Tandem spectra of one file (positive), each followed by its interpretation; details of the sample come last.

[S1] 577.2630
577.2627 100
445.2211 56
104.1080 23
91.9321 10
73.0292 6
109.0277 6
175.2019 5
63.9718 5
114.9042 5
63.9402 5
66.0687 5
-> Mass differences fit C5H8O4 to 445.2211. Fragments with one fitting formula: 104.1080 C5H14NO+, 73.0292 C3H5O2+. Often a marker: 104.1080 (choline); isomers are possible. No confident formula. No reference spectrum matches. RT = 95 s

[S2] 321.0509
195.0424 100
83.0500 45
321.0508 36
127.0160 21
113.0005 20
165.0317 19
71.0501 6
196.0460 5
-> Formula candidates: C8H19O9P2+, score 0.34. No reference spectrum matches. RT = 97 s

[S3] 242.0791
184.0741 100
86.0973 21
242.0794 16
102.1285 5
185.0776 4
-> Formula candidates: C7H17NO6P+, score 0.64. Under C7H17NO6P+: peaks explained: 102.1285 C6H16N+, 86.0973 C5H12N+. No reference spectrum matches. RT = 95 s

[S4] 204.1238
85.0292 100 C4H5O2+ loss of C5H13NO2
160.0609 34 C6H10NO4+ loss of C3H8
204.1237 30 C9H18NO4+ (precursor)
60.0818 13 C3H10N+ loss of C6H8O4
145.0500 12 C6H9O4+ loss of C3H9N
149.0238 9
-> [M]+ of C9H18NO4; a weak lead is Acetylcarnitine, CC(=O)OC(CC(=O)O)C[N+](C)(C)C or something close to it. Estimated probability 0.53. RT = 96 s.
Possible structures for C9H18NO4 [M+H]+ (probability): 30% Acetylcarnitine, CC(=O)OC(CC(=O)O)C[N+](C)(C)C; 70% not listed

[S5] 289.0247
83.0500 100 C5H7O+
289.0246 63 C7H15O8P2+ (precursor)
165.0317 22 C5H10O4P+ loss of C2H5O4P
113.0005 14 CH6O4P+ loss of C6H9O4P
127.0160 8 C2H8O4P+ loss of C5H7O4P
183.0423 8 C5H12O5P+ loss of C2H3O3P
177.0316 8 C6H10O4P+ loss of CH5O4P
247.0136 7 C5H13O7P2+ loss of C2H2O
229.0031 6 C5H11O6P2+ loss of C2H4O2
65.0395 5 C5H5+
-> [M+H]+ of C7H14O8P2; a weak lead is COP1(=O)OCC2(CO1)COP(=O)(OC)OC2 or something close to it. Estimated probability 0.52. RT = 98 s.
Possible structures for C7H14O8P2 [M+H]+ (probability): 40% COP1(=O)OCC2(CO1)COP(=O)(OC)OC2; 60% not listed

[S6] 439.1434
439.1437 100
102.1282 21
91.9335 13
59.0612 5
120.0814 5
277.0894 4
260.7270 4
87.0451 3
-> Fragments with one fitting formula: 120.0814 C8H10N+, 102.1282 C6H16N+, 87.0451 C4H7O2+, 59.0612 C2H7N2+. Often a marker: 120.0814 (phenylalanine immonium); isomers are possible. No confident formula. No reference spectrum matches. RT = 95 s

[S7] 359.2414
359.2414 100 C17H36NaO6+ (precursor)
103.0397 11 C4H7O3+
89.0605 5 C4H9O2+
59.0614 3
343.0356 3
88.1129 3
133.0866 3 C6H13O3+
341.1812 2
102.0922 2
104.0430 1
86.0971 1
85.0290 1 C4H5O2+
102.1284 1
284.0830 1
342.1853 1
341.2191 1
60.0817 1
99.0925 1
-> Likely formula C17H36O6 ([M+Na]+, ion C17H36NaO6+). Class: Organooxygen compounds. Another ion of the same compound would help confirm this. Estimated probability 0.88. RT = 100 s

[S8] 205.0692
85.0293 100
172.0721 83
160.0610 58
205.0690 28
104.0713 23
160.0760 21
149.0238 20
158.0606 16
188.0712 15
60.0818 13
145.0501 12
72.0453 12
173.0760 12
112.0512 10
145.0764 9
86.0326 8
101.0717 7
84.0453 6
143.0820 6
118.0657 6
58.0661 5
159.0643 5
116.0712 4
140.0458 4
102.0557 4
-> Ion formula C6H14NaO6+; adduct and structure open. A better scan would help confirm this. RT = 98 s

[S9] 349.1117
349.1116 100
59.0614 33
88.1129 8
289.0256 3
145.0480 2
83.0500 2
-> Ion formula C12H22NaO10+; adduct and structure open. Another ion of the same compound would help confirm this. RT = 96 s

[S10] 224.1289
224.1290 100 C12H18NO3+ (precursor)
102.1285 66
93.0707 59 C7H9+ loss of C5H9NO3
165.0552 55 C9H9O3+ loss of C3H9N
121.0654 26 C8H9O+ loss of C4H9NO2
79.0551 18 C6H7+ loss of C6H11NO3
58.0661 16 C3H8N+ loss of C9H10O3
88.1129 13 C5H14N+ loss of C7H4O3
60.0818 11 C3H10N+ loss of C9H8O3
91.0551 8 C7H7+ loss of C5H11NO3
132.0661 6 C5H10NO3+ loss of C7H8
86.0610 5 C4H8NO+ loss of C8H10O2
183.0920 5
102.0556 4 C4H8NO2+ loss of C8H10O
119.0496 4 C8H7O+ loss of C4H11NO2
56.0503 4 C3H6N+ loss of C9H12O3
160.0610 3
76.0764 3 C3H10NO+ loss of C9H8O2
183.0429 3
-> Ion formula C12H18NO3+; adduct and structure open. Estimated probability 1.00. RT = 94 s

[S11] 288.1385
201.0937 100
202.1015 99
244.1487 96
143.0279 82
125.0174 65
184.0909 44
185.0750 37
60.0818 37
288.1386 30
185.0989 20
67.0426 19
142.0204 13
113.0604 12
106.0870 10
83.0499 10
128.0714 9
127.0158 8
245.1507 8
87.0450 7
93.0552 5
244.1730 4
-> Mass differences fit CO2 to 244.1487. Fragments with one fitting formula: 106.0870 C4H12NO2+, 87.0450 C4H7O2+, 60.0818 C3H10N+. Formula candidates: C12H22N3O3S+, score 0.32. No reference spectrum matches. RT = 95 s

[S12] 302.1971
102.0921 100 C5H12NO+
302.1971 69 C15H28NO5+ (precursor)
123.1174 26 C9H15+ loss of C6H13NO5
105.0554 25 C4H9O3+ loss of C11H19NO2
123.0658 23 C4H11O4+ loss of C11H17NO
87.0449 22 C4H7O2+
81.0708 10 C6H9+
255.1135 8
62.0610 6 C2H8NO+
256.0944 6
69.0344 5 C4H5O+
84.0816 4 C5H10N+
241.0060 4
-> Tentatively CC1(C)CC(OC(=O)CCC(=O)O)CC(C)(C)N1CCO (C15H27NO5, [M+H]+). Estimated probability 0.67. RT = 99 s.
Possible structures for C15H27NO5 [M+H]+ (probability): 67% CC1(C)CC(OC(=O)CCC(=O)O)CC(C)(C)N1CCO; 33% not listed

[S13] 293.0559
97.0057 100 CH6O3P+ loss of C6H13O5P
215.0686 35
197.0581 30 C6H14O5P+ loss of CH5O3P
83.0500 23 C5H7O+
71.0501 22 C4H7O+
119.0709 16 C5H11O3+ loss of C2H8O5P2
101.0605 13 C5H9O2+ loss of C2H10O6P2
149.0367 10 C5H10O3P+ loss of C2H9O5P
117.0106 9
243.0189 9 C6H13O6P2+ loss of CH6O2
167.0473 8 C5H12O4P+ loss of C2H7O4P
165.0318 6 C5H10O4P+ loss of C2H9O4P
78.9952 4
188.0713 4
-> Likely formula C7H18O8P2 ([M+H]+, ion C7H19O8P2+). Class: Organic phosphonic acids and derivatives. A better scan would help confirm this. Estimated probability 0.89. RT = 98 s.
Possible structures for C7H18O8P2 [M+H]+ (probability): 37% CP(=O)(O)OCC(CO)(CO)COP(C)(=O)O; 63% not listed

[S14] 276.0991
138.0555 100 C7H8NO2+ loss of C6H6N2O2
188.0713 35 C11H10NO2+ loss of C2H4N2O2
144.0660 23 C6H10NO3+ loss of C7H4N2O
126.0555 21 C6H8NO2+ loss of C7H6N2O2
158.0606 17 C10H8NO+ loss of C3H6N2O3
168.0661 16 C8H10NO3+ loss of C5H4N2O
186.0769 12
200.0859 9
186.0559 9 C11H8NO2+ loss of C2H6N2O2
73.0406 8 C2H5N2O+
160.0761 8 C10H10NO+ loss of C3H4N2O3
98.0609 8 C5H8NO+ loss of C8H6N2O3
213.0529 8
96.0452 8 C5H6NO+ loss of C8H8N2O3
84.0452 7 C4H6NO+ loss of C9H8N2O3
199.0510 7 C11H7N2O2+ loss of C2H7NO2
173.0715 7 C10H9N2O+ loss of C3H5NO3
85.0293 6 C4H5O2+ loss of C9H9N3O2
216.0661 6 C12H10NO3+ loss of CH4N2O
139.0591 6
201.0667 6 C11H9N2O2+ loss of C2H5NO2
231.0770 5 C12H11N2O3+ loss of CH3NO
174.0555 5 C10H8NO2+ loss of C3H6N2O2
113.0005 5
83.0500 4 C5H7O+ loss of C8H7N3O3
259.0133 4
109.0292 4 C6H5O2+ loss of C7H9N3O2
202.0513 4 C11H8NO3+ loss of C2H6N2O
-> Best ion formula, uncertain: C13H14N3O4+. A better scan would help confirm this. Estimated probability 0.78. RT = 99 s

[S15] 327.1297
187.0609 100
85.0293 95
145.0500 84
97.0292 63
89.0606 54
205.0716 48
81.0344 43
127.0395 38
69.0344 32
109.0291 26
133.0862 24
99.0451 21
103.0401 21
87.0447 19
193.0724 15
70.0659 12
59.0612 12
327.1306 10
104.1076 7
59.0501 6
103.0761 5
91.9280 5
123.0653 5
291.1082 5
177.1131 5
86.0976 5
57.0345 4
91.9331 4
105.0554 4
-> Fragments with one fitting formula: 104.1076 C5H14NO+, 103.0401 C4H7O3+, 89.0606 C4H9O2+, 87.0447 C4H7O2+, 85.0293 C4H5O2+, 70.0659 C4H8N+, 69.0344 C4H5O+, 59.0612 C2H7N2+, 59.0501 C3H7O+. Often a marker: 89.0606 (polyethylene glycol unit); isomers are possible. No confident formula. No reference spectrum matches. RT = 97 s

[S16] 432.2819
89.0606 100 C4H9O2+
133.0865 59 C6H13O3+
415.2551 55 C18H39O10+ loss of NH3
177.1128 15 C8H17O4+
59.0614 13
416.2574 8
87.0449 6 C4H7O2+
432.2837 6 C18H42NO10+ (precursor)
114.0664 6
-> [M+NH4]+ of C18H38O10, probably Nonaethylene glycol, OCCOCCOCCOCCOCCOCCOCCOCCOCCO. Class: Organooxygen compounds. Estimated probability 0.86. RT = 99 s.
Possible structures for C18H38O10 [M+NH4]+ (probability): 86% Nonaethylene glycol, OCCOCCOCCOCCOCCOCCOCCOCCOCCO; 14% not listed

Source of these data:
Species: Homo sapiens
Instrument: Q-Exactive
Preparation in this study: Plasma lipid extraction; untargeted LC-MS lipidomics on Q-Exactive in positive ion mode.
Material: plasma
Method: positive mode LC-MS, Q-Exactive
Clinical group: normal control
Dataset: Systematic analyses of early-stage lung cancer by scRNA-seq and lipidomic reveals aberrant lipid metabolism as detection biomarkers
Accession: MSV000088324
